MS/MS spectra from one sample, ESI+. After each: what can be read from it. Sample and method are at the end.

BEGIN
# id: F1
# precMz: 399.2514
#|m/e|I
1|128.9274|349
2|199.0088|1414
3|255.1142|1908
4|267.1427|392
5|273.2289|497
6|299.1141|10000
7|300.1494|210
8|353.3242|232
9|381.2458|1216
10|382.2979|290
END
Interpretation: Ion formula C18H40O7P+; adduct and structure open. This scan alone may not settle the call. Much of the strong signal is not assigned to this ion. It comes off at 85.3 min.

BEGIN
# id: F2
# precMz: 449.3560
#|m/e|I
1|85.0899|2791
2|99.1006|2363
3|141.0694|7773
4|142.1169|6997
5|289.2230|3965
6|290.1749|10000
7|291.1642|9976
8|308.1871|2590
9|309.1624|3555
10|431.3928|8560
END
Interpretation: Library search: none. Formula: undetermined. Fragments with one fitting formula: 141.0694 C11H9+. It comes off at 78.6 min.

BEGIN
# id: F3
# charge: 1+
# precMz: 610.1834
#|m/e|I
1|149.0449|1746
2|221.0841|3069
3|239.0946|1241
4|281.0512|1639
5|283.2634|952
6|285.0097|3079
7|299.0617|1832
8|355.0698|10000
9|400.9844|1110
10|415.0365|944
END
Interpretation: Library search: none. Formula: undetermined. Fragments with one fitting formula: 149.0449 C5H9O5+. It comes off at 80.4 min.

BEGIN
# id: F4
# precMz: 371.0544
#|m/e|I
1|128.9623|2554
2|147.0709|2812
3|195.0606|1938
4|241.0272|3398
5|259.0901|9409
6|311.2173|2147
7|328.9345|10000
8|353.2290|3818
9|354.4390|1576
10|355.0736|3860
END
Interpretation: Likely metal adduct ion. This scan alone may not settle the call. It comes off at 88.6 min.

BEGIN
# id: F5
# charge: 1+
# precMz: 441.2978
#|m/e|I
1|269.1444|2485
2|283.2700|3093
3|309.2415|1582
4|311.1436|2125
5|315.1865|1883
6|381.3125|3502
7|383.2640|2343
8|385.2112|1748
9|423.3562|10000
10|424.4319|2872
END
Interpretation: Ion formula probably C26H42NaO4+. This ion alone may not settle the call. It comes off at 84.5 min.

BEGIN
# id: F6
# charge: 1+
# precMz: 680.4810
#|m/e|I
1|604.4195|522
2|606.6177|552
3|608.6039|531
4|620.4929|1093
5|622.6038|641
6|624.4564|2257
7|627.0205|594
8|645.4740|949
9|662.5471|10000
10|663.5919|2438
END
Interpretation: Ion formula probably C42H67NO4P+. This ion alone may not settle the call. Much of the strong signal is not assigned to this ion. It comes off at 80.4 min.

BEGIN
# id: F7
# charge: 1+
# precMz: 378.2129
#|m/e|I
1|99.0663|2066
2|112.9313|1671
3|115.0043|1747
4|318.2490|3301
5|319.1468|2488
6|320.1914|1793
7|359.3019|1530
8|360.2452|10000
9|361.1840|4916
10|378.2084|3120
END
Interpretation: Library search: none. Formula: undetermined. Fragments with one fitting formula: 99.0663 C3H7N4+. It comes off at 89.9 min.

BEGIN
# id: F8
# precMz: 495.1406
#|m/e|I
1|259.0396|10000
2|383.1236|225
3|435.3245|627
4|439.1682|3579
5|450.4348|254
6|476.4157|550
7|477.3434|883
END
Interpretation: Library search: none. Formula candidates: C20H28N2NaO9S+ (score 0.26, explains 54%). It comes off at 83.4 min.

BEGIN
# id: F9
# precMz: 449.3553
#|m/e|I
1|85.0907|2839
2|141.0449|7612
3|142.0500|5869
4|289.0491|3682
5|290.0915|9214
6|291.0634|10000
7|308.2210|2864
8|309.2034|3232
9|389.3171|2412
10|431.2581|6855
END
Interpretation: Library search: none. Formula: undetermined. Fragments with one fitting formula: 142.0500 C6H8NO3+, 141.0449 C9H5N2+. It comes off at 86.9 min.

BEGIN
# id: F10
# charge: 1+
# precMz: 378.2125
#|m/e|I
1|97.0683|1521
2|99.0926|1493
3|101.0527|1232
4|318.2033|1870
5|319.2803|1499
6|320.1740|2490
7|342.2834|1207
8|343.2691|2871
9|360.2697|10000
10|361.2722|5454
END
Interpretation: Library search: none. Formula: undetermined. It comes off at 79.3 min.

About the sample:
Source: Mus musculus
MS platform: LTQ Orbitrap Velos Pro
Study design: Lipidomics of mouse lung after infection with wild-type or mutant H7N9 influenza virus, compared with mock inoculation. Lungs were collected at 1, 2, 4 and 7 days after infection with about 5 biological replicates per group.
Material: lung
Method: lipidomics LC-MS/MS positive mode, LTQ Orbitrap Velos Pro
Time: 4 days
Dataset: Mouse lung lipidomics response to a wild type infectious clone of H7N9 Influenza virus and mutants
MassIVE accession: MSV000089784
